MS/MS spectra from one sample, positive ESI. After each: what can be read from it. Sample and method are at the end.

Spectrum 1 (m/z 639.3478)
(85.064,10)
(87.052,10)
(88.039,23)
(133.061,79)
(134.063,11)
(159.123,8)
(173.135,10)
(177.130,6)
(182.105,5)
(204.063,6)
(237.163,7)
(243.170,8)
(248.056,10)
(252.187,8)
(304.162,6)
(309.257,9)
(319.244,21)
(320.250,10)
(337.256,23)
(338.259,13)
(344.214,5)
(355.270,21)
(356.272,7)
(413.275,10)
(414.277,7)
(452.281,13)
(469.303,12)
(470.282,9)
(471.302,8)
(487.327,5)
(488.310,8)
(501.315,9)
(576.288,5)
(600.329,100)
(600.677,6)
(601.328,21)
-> Small ions: 88.039 C3H6NO2+. Elutes at 320 s.

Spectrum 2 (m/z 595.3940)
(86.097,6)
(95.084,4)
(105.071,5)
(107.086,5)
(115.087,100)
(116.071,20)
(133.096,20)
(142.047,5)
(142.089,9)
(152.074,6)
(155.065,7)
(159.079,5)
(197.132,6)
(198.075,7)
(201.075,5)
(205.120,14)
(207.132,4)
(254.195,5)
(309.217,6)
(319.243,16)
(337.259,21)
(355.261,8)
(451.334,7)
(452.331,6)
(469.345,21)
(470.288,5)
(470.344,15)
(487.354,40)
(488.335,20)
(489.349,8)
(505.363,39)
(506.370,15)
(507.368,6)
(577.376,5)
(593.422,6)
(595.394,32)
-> Small ions: 142.089 C7H12NO2+, 133.096 C5H13N2O2+, 116.071 C5H10NO2+, 115.087 C5H11N2O+, 86.097 C5H12N+. Elutes at 263 s.

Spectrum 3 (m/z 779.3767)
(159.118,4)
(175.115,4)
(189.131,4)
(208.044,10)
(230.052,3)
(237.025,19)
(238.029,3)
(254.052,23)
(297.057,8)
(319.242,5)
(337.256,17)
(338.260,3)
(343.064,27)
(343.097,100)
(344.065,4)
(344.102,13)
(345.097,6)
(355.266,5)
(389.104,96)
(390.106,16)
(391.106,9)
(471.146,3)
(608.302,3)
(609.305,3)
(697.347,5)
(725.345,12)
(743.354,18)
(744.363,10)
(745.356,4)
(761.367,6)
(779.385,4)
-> Mass differences fit 2 H2O to 743.354, 3 H2O to 725.345. Elutes at 268 s.

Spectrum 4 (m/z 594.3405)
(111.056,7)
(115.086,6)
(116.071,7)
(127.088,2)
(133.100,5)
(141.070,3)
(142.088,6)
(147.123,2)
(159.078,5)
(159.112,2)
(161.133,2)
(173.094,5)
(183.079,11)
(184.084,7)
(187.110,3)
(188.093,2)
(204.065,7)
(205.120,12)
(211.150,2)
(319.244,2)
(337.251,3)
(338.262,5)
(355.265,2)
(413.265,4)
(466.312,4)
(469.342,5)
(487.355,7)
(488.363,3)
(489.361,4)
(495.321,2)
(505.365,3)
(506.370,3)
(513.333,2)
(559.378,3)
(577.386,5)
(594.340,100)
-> Best ion formula, uncertain: C33H49NNaO7+. Elutes at 274 s.
Assigned peaks: 594.340 C33H49NNaO7+ precursor | 489.361 C30H49O5+ | 487.355 C32H48NaO2+ | 413.265 C24H38NaO4+ | 211.150 C16H19+ | 205.120 C11H18NaO2+ | 188.093 C8H14NO4+ | 187.110 C11H16NaO+ | 184.084 C5H14NO6+ | 183.079 C11H12NaO+ | 173.094 C10H14NaO+ | 161.133 C12H17+ | 159.078 C9H12NaO+ | 142.088 C7H12NO2+ | 116.071 C5H10NO2+

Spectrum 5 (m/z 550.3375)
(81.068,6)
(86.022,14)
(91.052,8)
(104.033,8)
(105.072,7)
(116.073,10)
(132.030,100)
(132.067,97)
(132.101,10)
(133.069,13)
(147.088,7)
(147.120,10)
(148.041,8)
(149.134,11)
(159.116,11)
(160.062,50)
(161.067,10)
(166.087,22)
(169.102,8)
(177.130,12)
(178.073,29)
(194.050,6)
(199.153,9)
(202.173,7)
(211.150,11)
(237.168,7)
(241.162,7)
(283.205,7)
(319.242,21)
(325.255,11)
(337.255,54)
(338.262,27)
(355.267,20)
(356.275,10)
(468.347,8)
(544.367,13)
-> Small ions: 149.134 C11H17+, 116.073 C5H10NO2+, 86.022 C3H4NO2+. Elutes at 315 s.

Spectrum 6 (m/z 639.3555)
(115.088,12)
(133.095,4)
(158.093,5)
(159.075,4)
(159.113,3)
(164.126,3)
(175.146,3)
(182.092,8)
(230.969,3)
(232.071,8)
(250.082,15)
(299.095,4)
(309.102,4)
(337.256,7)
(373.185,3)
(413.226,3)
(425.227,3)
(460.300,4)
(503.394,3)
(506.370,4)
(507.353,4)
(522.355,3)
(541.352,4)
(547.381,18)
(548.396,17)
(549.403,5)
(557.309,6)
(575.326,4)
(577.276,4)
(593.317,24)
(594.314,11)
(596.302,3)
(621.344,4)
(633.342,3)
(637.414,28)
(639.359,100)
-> Mass differences fit H2O to 621.344, C2H6O to 593.317. Small ions: 115.088 C5H11N2O+. Elutes at 279 s.

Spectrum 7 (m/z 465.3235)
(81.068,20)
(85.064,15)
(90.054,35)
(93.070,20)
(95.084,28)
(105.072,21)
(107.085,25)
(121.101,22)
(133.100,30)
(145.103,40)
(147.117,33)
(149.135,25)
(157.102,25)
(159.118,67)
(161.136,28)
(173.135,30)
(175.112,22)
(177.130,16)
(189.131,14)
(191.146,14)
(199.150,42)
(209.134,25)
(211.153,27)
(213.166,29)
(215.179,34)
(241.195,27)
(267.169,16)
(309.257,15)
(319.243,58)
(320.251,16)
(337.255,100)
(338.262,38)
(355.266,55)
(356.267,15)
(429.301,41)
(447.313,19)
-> Best ion formula, uncertain: C27H45O6+. This ion alone may not settle the call. Elutes at 268 s.
Assigned peaks: 447.313 C27H43O5+ | 429.301 C27H41O4+ | 355.266 C24H35O2+ | 337.255 C24H33O+ | 319.243 C24H31+ | 241.195 C18H25+ | 215.179 C16H23+ | 213.166 C16H21+ | 209.134 C16H17+ | 199.150 C15H19+ | 177.130 C12H17O+ | 175.112 C12H15O+ | 173.135 C13H17+ | 159.118 C12H15+ | 157.102 C12H13+ | 147.117 C11H15+ | 145.103 C11H13+ | 133.100 C10H13+ | 121.101 C9H13+ | 107.085 C8H11+ | 105.072 C8H9+ | 95.084 C7H11+ | 93.070 C7H9+ | 85.064 C5H9O+

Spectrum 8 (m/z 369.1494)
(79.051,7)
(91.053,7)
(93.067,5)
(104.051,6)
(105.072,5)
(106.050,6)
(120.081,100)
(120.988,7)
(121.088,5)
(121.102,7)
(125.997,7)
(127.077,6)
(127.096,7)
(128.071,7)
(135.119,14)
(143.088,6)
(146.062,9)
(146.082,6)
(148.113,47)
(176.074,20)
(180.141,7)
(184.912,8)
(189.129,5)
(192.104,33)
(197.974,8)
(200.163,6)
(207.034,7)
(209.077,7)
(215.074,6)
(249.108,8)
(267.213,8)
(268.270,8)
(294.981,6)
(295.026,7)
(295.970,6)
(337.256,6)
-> Small ions: 135.119 C10H15+, 106.050 C3H8NO3+. Tentative formulas, best first: C17H25N2O5S+, score 0.10. Elutes at 259 s.

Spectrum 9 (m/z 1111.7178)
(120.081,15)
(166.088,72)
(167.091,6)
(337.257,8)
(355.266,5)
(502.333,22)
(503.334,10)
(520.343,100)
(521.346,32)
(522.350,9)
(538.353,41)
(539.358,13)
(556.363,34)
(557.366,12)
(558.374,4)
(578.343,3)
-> The ion is C66H99N2O12+. Much of the strong signal is not assigned to this ion. Elutes at 317 s.

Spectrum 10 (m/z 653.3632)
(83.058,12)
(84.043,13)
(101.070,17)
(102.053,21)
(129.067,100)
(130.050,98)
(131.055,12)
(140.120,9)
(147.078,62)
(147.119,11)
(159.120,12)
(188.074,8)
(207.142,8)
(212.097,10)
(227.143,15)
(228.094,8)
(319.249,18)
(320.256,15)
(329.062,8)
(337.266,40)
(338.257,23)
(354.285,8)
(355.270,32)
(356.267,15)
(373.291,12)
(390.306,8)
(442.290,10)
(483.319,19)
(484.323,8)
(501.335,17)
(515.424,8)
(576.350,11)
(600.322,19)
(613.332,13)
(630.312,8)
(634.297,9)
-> Unknown. Elutes at 320 s.

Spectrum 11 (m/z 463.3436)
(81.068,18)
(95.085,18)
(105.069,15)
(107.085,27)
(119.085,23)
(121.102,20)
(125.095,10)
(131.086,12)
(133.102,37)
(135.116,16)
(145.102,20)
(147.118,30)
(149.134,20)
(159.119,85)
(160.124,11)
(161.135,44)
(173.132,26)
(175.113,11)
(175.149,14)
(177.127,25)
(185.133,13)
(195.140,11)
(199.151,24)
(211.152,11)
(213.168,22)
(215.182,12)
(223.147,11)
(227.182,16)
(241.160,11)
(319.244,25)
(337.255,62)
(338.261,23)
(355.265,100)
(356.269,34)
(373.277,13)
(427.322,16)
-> Ion C28H47O5+, likely [M+H]+ of C28H46O5; structure open. Elutes at 324 s.
Structure candidates for C28H46O5 [M+H]+, most likely first: CCC(CO)OC(=O)CCC(C)C1CCC2C3CC(=O)C4CC(O)CCC4(C)C3CCC12C (in silico) 0.08 | CC(O)C(C)OC(=O)CCC(C)C1CCC2C3CC(=O)C4CC(O)CCC4(C)C3CCC12C 0.05 | CCC(O)COC(=O)CCC(C)C1CCC2C3CC(=O)C4CC(O)CCC4(C)C3CCC12C (in silico) 0.04 | something else 0.83
Assigned peaks: 427.322 C28H43O3+ | 373.277 C24H37O3+ | 241.160 C17H21O+ | 227.182 C17H23+ | 223.147 C17H19+ | 215.182 C16H23+ | 199.151 C15H19+ | 195.140 C12H19O2+ | 185.133 C14H17+ | 177.127 C12H17O+ | 175.149 C13H19+ | 175.113 C12H15O+ | 173.132 C13H17+ | 161.135 C12H17+ | 159.119 C12H15+ | 149.134 C11H17+ | 147.118 C11H15+ | 145.102 C11H13+ | 135.116 C10H15+ | 133.102 C10H13+ | 131.086 C10H11+ | 125.095 C8H13O+ | 121.102 C9H13+ | 119.085 C9H11+ | 107.085 C8H11+ | 105.069 C8H9+ | 95.085 C7H11+

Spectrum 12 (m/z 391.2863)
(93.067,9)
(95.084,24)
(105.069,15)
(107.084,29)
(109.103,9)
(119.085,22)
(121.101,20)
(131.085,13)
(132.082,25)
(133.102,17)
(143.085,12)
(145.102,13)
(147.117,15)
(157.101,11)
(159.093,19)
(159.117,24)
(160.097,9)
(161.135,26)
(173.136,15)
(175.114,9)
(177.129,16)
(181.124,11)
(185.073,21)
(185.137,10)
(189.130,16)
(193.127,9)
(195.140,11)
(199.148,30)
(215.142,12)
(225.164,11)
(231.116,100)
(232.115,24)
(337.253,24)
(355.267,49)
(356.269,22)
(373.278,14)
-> The ion is C24H39O4+. Likely class: Steroids and steroid derivatives. Elutes at 281 s.
Assigned peaks: 373.278 C24H37O3+ | 355.267 C24H35O2+ | 337.253 C24H33O+ | 215.142 C15H19O+ | 199.148 C15H19+ | 195.140 C12H19O2+ | 189.130 C13H17O+ | 181.124 C11H17O2+ | 177.129 C12H17O+ | 175.114 C12H15O+ | 159.117 C12H15+ | 157.101 C12H13+ | 147.117 C11H15+ | 145.102 C11H13+ | 143.085 C11H11+ | 133.102 C10H13+ | 131.085 C10H11+ | 121.101 C9H13+ | 119.085 C9H11+ | 109.103 C8H13+ | 105.069 C8H9+

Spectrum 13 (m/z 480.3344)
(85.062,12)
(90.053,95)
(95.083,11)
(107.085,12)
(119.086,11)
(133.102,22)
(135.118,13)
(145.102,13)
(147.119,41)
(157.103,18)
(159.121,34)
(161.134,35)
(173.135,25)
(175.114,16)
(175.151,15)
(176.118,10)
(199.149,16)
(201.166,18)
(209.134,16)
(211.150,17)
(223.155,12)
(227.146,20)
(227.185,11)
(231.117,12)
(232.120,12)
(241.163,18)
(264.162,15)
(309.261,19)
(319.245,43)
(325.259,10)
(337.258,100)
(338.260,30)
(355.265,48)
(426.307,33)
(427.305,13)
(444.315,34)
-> Likely Ala-CA, CC(NC(=O)CCC(C)C1CCC2C3C(O)CC4CC(O)CCC4(C)C3CC(O)C12C)C(=O)O or a close isomer (C27H45NO6, [M+H]+). Elutes at 263 s.
Structure candidates for C27H45NO6 [M+H]+, most likely first: Ala-CA, CC(NC(=O)CCC(C)C1CCC2C3C(O)CC4CC(O)CCC4(C)C3CC(O)C12C)C(=O)O 0.16 | CC(CCC(=O)NCCC(=O)O)C1CCC2C3C(O)CC4CC(O)CCC4(C)C3CC(O)C12C 0.03 | something else 0.81
Assigned peaks: 444.315 C27H42NO4+ | 427.305 C24H43O6+ | 426.307 C27H40NO3+ | 355.265 C24H35O2+ | 319.245 C24H31+ | 264.162 C15H22NO3+ | 232.120 C10H18NO5+ | 231.117 C18H15+ | 227.146 C16H19O+ | 223.155 C10H23O5+ | 211.150 C16H19+ | 209.134 C16H17+ | 201.166 C15H21+ | 199.149 C15H19+ | 175.151 C13H19+ | 175.114 C12H15O+ | 173.135 C13H17+ | 161.134 C12H17+ | 157.103 C12H13+ | 147.119 C11H15+ | 145.102 C11H13+ | 135.118 C10H15+ | 133.102 C10H13+ | 119.086 C9H11+ | 107.085 C8H11+

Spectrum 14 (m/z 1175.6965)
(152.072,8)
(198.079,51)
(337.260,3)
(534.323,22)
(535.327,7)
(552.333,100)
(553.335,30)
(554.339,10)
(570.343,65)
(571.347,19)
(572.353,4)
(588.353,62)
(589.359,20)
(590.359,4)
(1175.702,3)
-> The ion is C66H99N2O16+. Much of the strong signal is not assigned to this ion. Elutes at 262 s.

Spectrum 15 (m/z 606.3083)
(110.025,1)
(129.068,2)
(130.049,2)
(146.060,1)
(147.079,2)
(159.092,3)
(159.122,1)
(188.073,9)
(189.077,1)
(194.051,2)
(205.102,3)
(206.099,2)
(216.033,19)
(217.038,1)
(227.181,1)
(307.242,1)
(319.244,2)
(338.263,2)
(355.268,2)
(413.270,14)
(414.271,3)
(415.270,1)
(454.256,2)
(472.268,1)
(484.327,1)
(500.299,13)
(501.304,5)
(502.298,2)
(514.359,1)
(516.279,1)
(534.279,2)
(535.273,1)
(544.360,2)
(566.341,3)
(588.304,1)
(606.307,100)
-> Ion C30H49NNaO8S+, likely [M+Na]+ of C30H49NO8S; structure open. This ion alone may not settle the call. Elutes at 311 s.
Assigned peaks: 606.307 C30H49NNaO8S+ precursor | 588.304 C30H47NNaO7S+ | 227.181 C17H23+ | 194.051 C6H12NO4S+ | 159.122 C9H19S+ | 147.079 C8H12NaO+ | 110.025 C5H4NO2+

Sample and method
MS platform: maXis
Study design: Synthetic mixtures of conjugated bile acids were made by coupling bile acids with amino acids and analysed by LC-MS/MS to build reference spectra. These standards support reverse metabolomics searches of public data. There are no biological groups to compare.
Material: synthetic conjugated bile acid mixture (bile acids CA, CDCA, DCA, HDCA, UDCA, muricholic acids with amino acids)
Method: maXis Q-ToF LC-MS/MS
Run type: standard
Project: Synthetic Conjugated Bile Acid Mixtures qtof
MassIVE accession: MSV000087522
